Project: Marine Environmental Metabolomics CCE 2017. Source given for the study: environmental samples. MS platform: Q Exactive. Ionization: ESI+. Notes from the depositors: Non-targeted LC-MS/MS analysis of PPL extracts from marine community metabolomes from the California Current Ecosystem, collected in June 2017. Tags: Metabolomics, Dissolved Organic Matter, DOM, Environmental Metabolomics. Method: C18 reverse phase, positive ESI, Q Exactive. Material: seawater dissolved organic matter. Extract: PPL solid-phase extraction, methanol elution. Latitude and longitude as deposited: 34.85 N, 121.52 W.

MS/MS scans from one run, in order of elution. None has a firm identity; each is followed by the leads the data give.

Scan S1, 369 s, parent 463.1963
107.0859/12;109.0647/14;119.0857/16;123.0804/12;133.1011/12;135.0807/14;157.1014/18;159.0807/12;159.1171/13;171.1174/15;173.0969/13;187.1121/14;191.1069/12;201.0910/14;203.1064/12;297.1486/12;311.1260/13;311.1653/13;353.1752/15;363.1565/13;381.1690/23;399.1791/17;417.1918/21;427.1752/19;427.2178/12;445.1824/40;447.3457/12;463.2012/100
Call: Low-mass fragments fit 171.1174 C13H15+, 159.1171 C12H15+, 135.0807 C9H11O+, 133.1011 C10H13+, 123.0804 C8H11O+, 119.0857 C9H11+, 109.0647 C7H9O+, 107.0859 C8H11+.

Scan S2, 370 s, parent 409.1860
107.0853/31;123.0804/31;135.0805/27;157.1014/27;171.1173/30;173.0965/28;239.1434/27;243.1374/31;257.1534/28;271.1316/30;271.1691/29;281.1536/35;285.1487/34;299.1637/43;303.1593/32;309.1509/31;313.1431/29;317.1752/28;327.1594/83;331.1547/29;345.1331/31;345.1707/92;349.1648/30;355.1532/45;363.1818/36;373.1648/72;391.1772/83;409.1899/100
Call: Low-mass fragments fit 171.1173 C13H15+, 135.0805 C9H11O+, 123.0804 C8H11O+, 107.0853 C8H11+.

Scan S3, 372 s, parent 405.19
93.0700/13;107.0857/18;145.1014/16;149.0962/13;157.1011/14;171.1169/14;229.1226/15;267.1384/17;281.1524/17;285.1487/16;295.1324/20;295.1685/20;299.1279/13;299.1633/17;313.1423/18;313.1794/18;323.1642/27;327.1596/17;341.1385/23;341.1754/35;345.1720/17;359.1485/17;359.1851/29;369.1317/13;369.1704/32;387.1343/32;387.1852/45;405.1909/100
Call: Low-mass fragments fit 171.1169 C13H15+, 149.0962 C10H13O+, 145.1014 C11H13+, 107.0857 C8H11+, 93.0700 C7H9+.

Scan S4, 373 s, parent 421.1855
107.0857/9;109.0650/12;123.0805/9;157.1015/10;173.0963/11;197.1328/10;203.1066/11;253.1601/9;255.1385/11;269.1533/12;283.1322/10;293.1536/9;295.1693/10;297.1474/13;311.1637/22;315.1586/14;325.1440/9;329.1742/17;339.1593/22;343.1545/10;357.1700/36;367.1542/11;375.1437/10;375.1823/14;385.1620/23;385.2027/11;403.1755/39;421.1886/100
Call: Low-mass fragments fit 123.0805 C8H11O+, 109.0650 C7H9O+, 107.0857 C8H11+.

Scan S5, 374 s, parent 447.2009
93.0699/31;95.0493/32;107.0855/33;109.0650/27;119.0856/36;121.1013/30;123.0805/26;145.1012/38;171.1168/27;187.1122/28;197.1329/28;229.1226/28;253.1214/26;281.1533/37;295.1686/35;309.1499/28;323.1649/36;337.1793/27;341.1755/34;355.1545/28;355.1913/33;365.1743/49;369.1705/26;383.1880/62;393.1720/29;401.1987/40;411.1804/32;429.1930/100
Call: Low-mass fragments fit 171.1168 C13H15+, 145.1012 C11H13+, 123.0805 C8H11O+, 121.1013 C9H13+, 119.0856 C9H11+, 109.0650 C7H9O+, 107.0855 C8H11+, 95.0493 C6H7O+, 93.0699 C7H9+.

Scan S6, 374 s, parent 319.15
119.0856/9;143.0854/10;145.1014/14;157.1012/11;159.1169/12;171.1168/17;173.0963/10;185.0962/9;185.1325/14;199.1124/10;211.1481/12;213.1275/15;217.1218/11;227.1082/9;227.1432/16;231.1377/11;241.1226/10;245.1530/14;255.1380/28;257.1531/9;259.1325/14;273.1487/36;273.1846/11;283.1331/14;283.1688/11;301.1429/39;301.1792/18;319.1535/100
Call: Low-mass fragments fit 159.1169 C12H15+, 145.1014 C11H13+, 143.0854 C11H11+, 119.0856 C9H11+.

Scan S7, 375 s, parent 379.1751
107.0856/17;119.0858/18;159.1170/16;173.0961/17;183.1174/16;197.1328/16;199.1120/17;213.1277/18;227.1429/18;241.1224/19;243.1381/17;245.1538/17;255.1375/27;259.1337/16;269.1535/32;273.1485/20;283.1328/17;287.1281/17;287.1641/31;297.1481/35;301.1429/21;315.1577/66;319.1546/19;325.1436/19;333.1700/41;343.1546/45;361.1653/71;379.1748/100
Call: Low-mass fragments fit 159.1170 C12H15+, 119.0858 C9H11+, 107.0856 C8H11+.

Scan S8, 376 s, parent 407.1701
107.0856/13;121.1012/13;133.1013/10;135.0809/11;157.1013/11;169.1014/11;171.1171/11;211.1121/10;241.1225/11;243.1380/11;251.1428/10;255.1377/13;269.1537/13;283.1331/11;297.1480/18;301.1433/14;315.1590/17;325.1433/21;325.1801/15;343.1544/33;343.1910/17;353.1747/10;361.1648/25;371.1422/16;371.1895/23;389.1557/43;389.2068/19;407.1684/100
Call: Low-mass fragments fit 171.1171 C13H15+, 169.1014 C13H13+, 135.0809 C9H11O+, 133.1013 C10H13+, 121.1012 C9H13+, 107.0856 C8H11+.

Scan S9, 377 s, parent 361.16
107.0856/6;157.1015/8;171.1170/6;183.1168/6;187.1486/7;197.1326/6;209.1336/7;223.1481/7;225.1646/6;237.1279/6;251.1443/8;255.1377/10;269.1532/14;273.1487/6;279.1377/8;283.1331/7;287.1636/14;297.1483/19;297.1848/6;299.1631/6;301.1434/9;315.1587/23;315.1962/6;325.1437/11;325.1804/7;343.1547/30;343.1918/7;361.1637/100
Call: Low-mass fragments fit 171.1170 C13H15+, 107.0856 C8H11+.

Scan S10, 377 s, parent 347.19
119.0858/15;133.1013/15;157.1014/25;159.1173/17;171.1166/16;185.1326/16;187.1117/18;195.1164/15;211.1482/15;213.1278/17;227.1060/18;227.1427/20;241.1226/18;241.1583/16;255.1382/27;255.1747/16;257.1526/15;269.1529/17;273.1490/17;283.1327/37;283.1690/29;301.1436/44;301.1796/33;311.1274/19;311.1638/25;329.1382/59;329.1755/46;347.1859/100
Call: Low-mass fragments fit 171.1166 C13H15+, 159.1173 C12H15+, 133.1013 C10H13+, 119.0858 C9H11+.

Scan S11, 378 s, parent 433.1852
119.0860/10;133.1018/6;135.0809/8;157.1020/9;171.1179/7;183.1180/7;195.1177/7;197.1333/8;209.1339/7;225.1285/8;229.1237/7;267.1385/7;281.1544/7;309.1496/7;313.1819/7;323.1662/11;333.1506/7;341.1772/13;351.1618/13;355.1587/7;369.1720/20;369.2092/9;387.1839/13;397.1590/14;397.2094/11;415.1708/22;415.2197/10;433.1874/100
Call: Low-mass fragments fit 135.0809 C9H11O+, 133.1018 C10H13+, 119.0860 C9H11+.

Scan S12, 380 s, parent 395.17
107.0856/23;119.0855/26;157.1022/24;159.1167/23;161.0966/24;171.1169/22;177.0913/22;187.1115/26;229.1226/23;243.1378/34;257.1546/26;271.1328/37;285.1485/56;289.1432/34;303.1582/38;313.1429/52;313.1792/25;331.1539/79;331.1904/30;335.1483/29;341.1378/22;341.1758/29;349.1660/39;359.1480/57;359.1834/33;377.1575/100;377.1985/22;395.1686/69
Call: Low-mass fragments fit 171.1169 C13H15+, 159.1167 C12H15+, 119.0855 C9H11+, 107.0856 C8H11+.

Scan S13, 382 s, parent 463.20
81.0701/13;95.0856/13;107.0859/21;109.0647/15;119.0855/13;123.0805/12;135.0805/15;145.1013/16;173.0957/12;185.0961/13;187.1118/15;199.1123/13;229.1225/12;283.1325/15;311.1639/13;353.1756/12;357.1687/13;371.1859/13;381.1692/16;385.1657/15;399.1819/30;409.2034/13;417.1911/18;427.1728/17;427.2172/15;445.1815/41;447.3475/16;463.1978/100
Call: Low-mass fragments fit 145.1013 C11H13+, 135.0805 C9H11O+, 123.0805 C8H11O+, 119.0855 C9H11+, 109.0647 C7H9O+, 107.0859 C8H11+, 95.0856 C7H11+, 81.0701 C6H9+.

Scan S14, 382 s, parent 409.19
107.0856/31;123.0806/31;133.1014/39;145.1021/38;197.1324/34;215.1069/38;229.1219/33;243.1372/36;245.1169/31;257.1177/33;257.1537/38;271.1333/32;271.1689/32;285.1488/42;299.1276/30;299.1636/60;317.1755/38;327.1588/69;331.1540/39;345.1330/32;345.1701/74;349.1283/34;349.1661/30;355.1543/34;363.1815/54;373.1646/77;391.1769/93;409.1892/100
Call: Probably not a sample metabolite as such: calcium adduct ion, CaC17H36NO5Cl+. Estimated probability 0.52.

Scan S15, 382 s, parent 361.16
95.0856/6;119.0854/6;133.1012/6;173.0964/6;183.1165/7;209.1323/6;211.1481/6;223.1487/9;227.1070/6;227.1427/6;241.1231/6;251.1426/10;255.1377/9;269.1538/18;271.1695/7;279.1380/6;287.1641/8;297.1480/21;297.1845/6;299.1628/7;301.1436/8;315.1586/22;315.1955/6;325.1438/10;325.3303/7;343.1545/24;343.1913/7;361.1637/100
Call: Probably not a sample metabolite as such: calcium adduct ion, CaC15H31NO4S+. Estimated probability 0.56.

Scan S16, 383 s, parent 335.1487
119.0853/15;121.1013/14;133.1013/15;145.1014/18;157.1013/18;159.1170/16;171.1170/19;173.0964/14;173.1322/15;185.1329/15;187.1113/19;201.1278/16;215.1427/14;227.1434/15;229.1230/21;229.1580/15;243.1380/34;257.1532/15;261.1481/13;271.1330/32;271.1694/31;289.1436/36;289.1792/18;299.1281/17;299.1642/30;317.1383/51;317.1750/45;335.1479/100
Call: Low-mass fragments fit 173.1322 C13H17+, 171.1170 C13H15+, 159.1170 C12H15+, 145.1014 C11H13+, 133.1013 C10H13+, 121.1013 C9H13+, 119.0853 C9H11+.

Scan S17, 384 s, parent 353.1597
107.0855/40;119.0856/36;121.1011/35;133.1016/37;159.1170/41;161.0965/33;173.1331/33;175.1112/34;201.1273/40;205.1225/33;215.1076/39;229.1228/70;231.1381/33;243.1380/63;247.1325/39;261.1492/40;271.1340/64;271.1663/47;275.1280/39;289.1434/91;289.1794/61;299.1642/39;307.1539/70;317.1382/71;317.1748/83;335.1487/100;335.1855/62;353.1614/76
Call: Low-mass fragments fit 173.1331 C13H17+, 159.1170 C12H15+, 133.1016 C10H13+, 121.1011 C9H13+, 119.0856 C9H11+, 107.0855 C8H11+.

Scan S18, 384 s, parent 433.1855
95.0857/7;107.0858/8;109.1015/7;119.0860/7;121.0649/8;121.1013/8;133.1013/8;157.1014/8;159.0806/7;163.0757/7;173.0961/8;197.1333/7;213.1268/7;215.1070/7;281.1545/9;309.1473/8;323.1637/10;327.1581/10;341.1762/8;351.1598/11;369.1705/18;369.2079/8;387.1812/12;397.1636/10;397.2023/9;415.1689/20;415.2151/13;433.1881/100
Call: Low-mass fragments fit 133.1013 C10H13+, 121.1013 C9H13+, 121.0649 C8H9O+, 119.0860 C9H11+, 109.1015 C8H13+, 107.0858 C8H11+, 95.0857 C7H11+.

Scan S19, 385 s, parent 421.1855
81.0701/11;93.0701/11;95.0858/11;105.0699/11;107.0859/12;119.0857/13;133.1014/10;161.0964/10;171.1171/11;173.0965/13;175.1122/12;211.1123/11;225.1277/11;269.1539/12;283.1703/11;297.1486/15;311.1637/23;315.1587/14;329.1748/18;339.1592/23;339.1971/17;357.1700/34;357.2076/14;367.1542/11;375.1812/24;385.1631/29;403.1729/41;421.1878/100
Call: Low-mass fragments fit 171.1171 C13H15+, 133.1014 C10H13+, 119.0857 C9H11+, 107.0859 C8H11+, 105.0699 C8H9+, 95.0858 C7H11+, 93.0701 C7H9+, 81.0701 C6H9+.
